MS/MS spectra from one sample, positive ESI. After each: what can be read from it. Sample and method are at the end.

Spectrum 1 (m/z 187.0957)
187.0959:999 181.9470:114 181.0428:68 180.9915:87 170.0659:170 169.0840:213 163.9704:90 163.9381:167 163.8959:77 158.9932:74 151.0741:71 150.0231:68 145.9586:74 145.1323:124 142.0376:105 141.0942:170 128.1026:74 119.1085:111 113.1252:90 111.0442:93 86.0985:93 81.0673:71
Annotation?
Composition C9H15O4+; not identified further. This scan alone may not settle the call. Retention time: 45 s.

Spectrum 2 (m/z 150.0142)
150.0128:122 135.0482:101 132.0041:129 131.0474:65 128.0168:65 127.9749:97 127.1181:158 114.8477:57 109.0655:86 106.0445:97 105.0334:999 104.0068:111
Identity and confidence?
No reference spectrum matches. No formula scored well. Precursor loses H2O to 132.0041. Retention time: 99 s.

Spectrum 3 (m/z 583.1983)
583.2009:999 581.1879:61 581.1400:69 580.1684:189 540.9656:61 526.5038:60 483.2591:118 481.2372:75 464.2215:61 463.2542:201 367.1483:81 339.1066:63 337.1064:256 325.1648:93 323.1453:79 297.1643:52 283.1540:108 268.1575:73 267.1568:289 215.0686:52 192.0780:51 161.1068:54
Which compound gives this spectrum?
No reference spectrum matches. No formula scored well. Low-mass fragments fit 161.1068 C10H13N2+. Retention time: 142 s.

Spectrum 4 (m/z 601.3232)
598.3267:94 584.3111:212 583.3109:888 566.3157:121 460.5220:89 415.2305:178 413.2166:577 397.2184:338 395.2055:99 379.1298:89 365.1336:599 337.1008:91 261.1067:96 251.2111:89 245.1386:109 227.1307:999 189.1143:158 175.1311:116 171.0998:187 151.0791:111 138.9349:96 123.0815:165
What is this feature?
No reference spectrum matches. No formula scored well. Precursor loses H2O to 583.3109. Retention time: 297 s.

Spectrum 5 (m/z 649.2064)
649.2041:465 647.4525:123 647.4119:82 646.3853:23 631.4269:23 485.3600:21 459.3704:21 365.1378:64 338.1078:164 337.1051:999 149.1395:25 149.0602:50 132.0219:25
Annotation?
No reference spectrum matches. Formula candidates: C38H33O10+ (score 0.41, explains 48%). Retention time: 407 s.

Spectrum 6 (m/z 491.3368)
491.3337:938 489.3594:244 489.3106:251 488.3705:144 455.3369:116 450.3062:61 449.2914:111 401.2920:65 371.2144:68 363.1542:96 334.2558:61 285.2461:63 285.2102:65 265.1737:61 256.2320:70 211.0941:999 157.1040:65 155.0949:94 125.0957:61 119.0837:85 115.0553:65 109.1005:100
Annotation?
Tentative composition C29H47O6+. Some main peaks are unassigned, so the spectrum may be mixed. Retention time: 425 s.

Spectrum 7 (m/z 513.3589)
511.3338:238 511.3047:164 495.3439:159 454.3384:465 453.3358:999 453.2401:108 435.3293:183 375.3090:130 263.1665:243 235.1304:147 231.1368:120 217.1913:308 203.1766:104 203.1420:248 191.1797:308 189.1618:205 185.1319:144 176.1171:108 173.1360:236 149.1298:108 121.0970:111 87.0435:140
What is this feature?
Composition C32H49O5+; not identified further. Retention time: 450 s.

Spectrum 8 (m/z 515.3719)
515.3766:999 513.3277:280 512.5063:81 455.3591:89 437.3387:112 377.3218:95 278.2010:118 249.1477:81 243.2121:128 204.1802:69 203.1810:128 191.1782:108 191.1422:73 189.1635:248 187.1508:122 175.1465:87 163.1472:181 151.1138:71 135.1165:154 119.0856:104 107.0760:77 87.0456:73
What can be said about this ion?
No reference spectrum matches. No formula scored well. Low-mass fragments fit 163.1472 C12H19+, 135.1165 C10H15+, 119.0856 C9H11+. Retention time: 467 s.

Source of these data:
Sample origin: Homo sapiens
Instrument: maXis
Material: feces
Data set: Danone fermentation study
